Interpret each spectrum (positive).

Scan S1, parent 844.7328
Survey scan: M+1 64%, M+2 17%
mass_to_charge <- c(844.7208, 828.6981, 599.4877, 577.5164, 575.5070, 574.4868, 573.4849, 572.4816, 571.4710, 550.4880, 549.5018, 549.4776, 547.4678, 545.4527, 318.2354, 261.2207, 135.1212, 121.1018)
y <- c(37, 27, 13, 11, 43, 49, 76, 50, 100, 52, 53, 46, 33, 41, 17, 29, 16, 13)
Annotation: The ion is C53H98NO6+. A better scan would help confirm this. RT = 8.1 min Energy setting: 20.

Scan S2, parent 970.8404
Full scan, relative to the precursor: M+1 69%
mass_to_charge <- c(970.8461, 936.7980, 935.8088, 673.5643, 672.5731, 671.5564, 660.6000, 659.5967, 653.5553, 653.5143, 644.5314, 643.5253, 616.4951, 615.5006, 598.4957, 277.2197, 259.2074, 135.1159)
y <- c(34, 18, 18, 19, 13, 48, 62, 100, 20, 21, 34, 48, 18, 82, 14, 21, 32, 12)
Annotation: The ion is C61H112NO7+. A better scan would help confirm this. RT = 8.2 min Energy setting: 20.

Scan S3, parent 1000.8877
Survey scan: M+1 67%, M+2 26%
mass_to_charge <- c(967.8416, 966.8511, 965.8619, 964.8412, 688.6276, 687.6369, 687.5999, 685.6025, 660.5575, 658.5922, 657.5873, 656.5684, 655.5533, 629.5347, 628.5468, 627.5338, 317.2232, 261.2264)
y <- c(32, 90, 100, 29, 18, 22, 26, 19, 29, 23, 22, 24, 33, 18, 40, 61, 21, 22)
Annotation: Ion formula probably C63H118NO7+. A better scan would help confirm this. RT = 8.2 min Energy setting: 20.
Peak assignments: 627.5338 C41H71O4+; 629.5347 C37H73O7+; 658.5922 C43H78O4+•; 660.5575 C41H74NO5+; 685.6025 C44H79NO4+•; 964.8412 C63H112O6+•; 966.8511 C62H112NO6+ (loss of CH6O)

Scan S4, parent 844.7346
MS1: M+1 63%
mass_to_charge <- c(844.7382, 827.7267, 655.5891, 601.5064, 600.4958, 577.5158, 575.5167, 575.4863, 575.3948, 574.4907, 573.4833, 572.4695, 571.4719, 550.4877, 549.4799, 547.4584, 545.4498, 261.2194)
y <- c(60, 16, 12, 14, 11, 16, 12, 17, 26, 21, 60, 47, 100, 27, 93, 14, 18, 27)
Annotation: The ion is C53H98NO6+. A better scan would help confirm this. RT = 8.1 min Energy setting: 20.

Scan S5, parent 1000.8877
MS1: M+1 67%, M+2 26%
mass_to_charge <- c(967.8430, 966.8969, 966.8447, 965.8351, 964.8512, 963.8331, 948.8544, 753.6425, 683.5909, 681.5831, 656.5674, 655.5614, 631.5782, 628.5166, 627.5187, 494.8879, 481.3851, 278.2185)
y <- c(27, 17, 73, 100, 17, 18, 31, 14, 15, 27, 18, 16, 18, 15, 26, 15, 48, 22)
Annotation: Ion formula probably C63H118NO7+. A better scan would help confirm this. RT = 8.3 min Energy setting: 20.

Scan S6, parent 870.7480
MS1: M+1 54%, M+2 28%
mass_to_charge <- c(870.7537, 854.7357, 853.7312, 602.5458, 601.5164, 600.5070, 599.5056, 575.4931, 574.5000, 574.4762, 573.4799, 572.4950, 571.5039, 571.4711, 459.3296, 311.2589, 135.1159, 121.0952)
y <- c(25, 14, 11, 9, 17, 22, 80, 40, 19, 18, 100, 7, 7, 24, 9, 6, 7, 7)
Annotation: The ion is C55H100NO6+. Likely class: Glycerolipids. A better scan would help confirm this. RT = 8.1 min Energy setting: 20.
Peak assignments: 135.1159 C10H15+; 311.2589 C19H35O3+; 571.4711 C37H63O4+; 575.4931 C36H65NO4+•; 599.5056 C39H67O4+; 601.5164 C39H69O4+; 853.7312 C55H97O6+ (loss of NH3); 854.7357 C55H98O6+•; 870.7537 C55H100NO6+ (precursor)

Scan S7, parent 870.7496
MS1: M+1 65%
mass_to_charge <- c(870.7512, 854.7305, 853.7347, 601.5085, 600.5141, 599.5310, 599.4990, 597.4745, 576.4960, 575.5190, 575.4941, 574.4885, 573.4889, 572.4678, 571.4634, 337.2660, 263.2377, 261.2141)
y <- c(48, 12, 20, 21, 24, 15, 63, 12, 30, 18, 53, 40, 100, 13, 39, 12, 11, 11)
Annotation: The ion is C55H100NO6+. A better scan would help confirm this. RT = 8.1 min Energy setting: 20.

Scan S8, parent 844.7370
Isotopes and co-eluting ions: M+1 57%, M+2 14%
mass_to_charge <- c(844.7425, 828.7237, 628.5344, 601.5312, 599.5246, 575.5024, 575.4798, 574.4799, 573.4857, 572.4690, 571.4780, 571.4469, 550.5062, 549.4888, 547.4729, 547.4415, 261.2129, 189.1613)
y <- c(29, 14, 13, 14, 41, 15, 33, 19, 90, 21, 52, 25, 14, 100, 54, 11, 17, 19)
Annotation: Ion formula probably C53H98NO6+. Likely class: Glycerolipids. RT = 8.1 min Energy setting: 20.
Peak assignments: 547.4729 C35H63O4+; 549.4888 C35H65O4+; 572.4690 C36H62NO4+; 573.4857 C37H65O4+; 575.5024 C37H67O4+; 599.5246 C36H71O6+; 828.7237 C53H96O6+•; 844.7425 C53H98NO6+ (precursor)

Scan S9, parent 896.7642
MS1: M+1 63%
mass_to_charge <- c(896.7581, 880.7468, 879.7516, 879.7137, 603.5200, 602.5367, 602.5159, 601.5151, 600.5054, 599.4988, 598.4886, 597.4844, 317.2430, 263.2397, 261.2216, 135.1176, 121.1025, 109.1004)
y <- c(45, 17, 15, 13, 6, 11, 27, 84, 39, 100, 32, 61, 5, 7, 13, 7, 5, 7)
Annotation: The ion is C57H102NO6+. A better scan would help confirm this. RT = 8.3 min Energy setting: 20.

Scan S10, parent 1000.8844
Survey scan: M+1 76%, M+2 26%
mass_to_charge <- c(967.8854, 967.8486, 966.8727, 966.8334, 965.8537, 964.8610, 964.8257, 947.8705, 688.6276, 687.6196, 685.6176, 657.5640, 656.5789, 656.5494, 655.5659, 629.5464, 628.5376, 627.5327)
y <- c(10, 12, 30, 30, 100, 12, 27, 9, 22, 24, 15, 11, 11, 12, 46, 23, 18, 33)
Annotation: Ion formula probably C63H118NO7+. A better scan would help confirm this. RT = 8.1 min Energy setting: 20.
Peak assignments: 627.5327 C41H71O4+; 655.5659 C43H75O4+; 656.5494 C38H74NO7+; 657.5640 C39H77O7+; 687.6196 C44H81NO4+•; 688.6276 C44H82NO4+; 965.8537 C63H113O6+ (loss of H2O + NH3)

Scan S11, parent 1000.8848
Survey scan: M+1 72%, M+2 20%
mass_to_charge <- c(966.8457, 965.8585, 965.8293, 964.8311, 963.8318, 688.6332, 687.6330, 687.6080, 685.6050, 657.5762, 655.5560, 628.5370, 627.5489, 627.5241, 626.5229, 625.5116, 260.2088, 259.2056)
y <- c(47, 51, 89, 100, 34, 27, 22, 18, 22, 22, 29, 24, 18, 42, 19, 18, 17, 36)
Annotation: Ion formula probably C63H118NO7+. A better scan would help confirm this. RT = 8.2 min Energy setting: 20.

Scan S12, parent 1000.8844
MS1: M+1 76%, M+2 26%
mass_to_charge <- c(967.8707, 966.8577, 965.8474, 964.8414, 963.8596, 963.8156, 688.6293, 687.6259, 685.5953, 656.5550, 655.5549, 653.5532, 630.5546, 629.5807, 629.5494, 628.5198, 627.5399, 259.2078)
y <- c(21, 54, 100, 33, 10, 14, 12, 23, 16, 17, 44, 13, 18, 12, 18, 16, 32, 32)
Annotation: Ion formula probably C63H118NO7+. A better scan would help confirm this. RT = 8.1 min Energy setting: 20.

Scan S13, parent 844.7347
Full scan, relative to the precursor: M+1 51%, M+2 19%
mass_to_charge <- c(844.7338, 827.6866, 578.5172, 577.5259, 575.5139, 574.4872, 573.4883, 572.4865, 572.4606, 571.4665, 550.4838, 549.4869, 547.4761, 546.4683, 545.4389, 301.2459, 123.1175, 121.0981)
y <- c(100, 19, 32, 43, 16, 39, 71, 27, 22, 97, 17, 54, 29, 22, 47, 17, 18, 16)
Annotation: The ion is C53H98NO6+. A better scan would help confirm this. RT = 8.1 min Energy setting: 20.

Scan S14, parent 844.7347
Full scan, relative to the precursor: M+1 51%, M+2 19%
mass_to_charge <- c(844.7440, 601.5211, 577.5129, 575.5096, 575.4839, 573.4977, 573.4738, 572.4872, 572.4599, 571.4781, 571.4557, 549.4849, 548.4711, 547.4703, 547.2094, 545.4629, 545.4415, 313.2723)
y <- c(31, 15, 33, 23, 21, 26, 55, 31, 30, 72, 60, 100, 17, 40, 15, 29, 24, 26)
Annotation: The ion is C53H98NO6+. Likely class: Glycerolipids. RT = 8.1 min Energy setting: 20.
Peak assignments: 313.2723 C19H37O3+; 545.4415 C34H59NO4+•; 547.4703 C35H63O4+; 572.4872 C33H66NO6+; 573.4738 C36H63NO4+•; 601.5211 C39H69O4+; 844.7440 C53H98NO6+ (precursor)

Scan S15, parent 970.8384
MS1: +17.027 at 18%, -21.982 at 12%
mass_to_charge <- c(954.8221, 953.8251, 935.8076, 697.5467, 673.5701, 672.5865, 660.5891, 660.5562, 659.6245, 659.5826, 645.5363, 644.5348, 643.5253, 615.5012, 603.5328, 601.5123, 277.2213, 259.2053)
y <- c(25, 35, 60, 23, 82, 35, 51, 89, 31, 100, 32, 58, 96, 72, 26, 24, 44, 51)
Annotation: The ion is C61H112NO7+. Likely class: Glycerolipids. A better scan would help confirm this. RT = 8.2 min Energy setting: 20.
Peak assignments: 259.2053 C18H27O+; 603.5328 C39H71O4+; 615.5012 C39H67O5+; 644.5348 C41H72O5+•; 659.5826 C39H79O7+; 659.6245 C43H81NO3+•; 660.5562 C41H74NO5+; 935.8076 C61H107O6+ (loss of H2O + NH3); 954.8221 C61H110O7+•

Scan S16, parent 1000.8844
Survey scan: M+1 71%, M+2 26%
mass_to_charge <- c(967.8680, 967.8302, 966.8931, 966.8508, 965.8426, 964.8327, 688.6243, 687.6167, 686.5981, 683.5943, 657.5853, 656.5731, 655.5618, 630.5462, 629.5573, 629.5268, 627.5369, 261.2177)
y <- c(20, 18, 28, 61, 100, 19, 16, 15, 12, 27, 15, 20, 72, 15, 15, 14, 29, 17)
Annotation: Ion formula probably C63H118NO7+. A better scan would help confirm this. RT = 8.1 min Energy setting: 20.

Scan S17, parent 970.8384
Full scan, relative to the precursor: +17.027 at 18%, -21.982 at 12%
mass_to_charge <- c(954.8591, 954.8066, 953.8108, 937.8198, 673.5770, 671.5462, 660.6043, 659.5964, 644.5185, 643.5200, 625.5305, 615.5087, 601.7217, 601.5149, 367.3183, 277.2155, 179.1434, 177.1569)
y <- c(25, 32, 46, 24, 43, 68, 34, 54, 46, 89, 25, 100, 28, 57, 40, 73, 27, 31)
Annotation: The ion is C61H112NO7+. A better scan would help confirm this. RT = 8.2 min Energy setting: 20.

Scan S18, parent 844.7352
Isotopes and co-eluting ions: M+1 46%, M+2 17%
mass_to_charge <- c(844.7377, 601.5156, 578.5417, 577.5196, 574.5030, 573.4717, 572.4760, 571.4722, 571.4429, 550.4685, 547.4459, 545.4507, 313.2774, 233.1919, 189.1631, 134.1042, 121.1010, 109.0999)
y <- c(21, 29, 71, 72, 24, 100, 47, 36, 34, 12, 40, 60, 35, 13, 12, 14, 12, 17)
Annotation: The ion is C53H98NO6+. A better scan would help confirm this. RT = 8.2 min Energy setting: 20.

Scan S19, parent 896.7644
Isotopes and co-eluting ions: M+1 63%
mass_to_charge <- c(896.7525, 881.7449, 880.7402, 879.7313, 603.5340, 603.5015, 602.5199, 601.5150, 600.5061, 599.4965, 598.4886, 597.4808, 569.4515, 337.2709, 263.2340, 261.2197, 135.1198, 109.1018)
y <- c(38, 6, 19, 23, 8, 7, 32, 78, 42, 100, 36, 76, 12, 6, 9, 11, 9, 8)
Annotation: The ion is C57H102NO6+. A better scan would help confirm this. RT = 8.3 min Energy setting: 20.

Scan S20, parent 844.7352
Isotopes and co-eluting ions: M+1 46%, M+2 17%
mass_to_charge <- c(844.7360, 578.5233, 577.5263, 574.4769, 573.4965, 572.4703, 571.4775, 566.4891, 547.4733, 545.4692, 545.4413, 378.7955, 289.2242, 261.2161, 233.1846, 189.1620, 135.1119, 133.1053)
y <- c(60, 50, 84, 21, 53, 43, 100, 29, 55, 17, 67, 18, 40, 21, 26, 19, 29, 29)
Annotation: The ion is C53H98NO6+. A better scan would help confirm this. RT = 8.2 min Energy setting: 20.

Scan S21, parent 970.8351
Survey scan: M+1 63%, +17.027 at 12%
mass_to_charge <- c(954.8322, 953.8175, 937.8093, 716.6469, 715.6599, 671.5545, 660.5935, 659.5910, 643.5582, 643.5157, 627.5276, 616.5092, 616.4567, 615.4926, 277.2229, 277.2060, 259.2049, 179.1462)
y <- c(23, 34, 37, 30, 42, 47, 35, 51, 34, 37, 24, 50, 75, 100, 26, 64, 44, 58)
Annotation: The ion is C61H112NO7+. A better scan would help confirm this. RT = 8.2 min Energy setting: 20.

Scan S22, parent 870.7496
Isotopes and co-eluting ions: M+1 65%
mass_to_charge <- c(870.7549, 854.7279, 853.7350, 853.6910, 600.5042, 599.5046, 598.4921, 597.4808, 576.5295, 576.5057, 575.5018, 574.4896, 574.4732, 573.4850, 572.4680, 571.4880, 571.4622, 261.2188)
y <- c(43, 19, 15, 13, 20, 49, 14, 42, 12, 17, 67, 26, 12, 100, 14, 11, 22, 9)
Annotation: The ion is C55H100NO6+. Likely class: Glycerolipids. A better scan would help confirm this. RT = 8.1 min Energy setting: 20.
Peak assignments: 571.4622 C36H61NO4+•; 572.4680 C36H62NO4+; 573.4850 C37H65O4+; 575.5018 C37H67O4+; 576.5295 C41H68O+•; 599.5046 C39H67O4+; 870.7549 C55H100NO6+ (precursor)

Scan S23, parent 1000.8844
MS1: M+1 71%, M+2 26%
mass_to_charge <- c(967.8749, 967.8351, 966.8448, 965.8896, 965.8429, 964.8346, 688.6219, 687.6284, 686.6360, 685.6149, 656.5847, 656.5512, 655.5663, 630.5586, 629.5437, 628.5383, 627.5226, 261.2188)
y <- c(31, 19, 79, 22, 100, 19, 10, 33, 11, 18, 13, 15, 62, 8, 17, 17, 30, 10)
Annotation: Ion formula probably C63H118NO7+. A better scan would help confirm this. RT = 8.1 min Energy setting: 20.

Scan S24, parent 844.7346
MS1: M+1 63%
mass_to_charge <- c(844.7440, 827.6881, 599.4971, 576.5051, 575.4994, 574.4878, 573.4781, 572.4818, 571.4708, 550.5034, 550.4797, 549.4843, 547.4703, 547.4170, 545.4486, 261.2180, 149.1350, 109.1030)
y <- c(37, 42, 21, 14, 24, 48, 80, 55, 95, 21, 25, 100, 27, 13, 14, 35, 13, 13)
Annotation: The ion is C53H98NO6+. A better scan would help confirm this. RT = 8.1 min Energy setting: 20.

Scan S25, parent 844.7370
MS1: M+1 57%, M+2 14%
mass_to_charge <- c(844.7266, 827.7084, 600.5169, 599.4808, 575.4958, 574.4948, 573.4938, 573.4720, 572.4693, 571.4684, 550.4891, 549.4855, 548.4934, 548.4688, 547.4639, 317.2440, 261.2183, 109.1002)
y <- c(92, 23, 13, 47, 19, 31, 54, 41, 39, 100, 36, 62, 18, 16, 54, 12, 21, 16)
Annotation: The ion is C53H98NO6+. A better scan would help confirm this. RT = 8.1 min Energy setting: 20.

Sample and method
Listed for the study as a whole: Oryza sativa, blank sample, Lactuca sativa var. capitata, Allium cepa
Instrument: Waters Xevo G2 Q-Tof
Sample metadata: organism: Brassica napus; tissue: seed
Title: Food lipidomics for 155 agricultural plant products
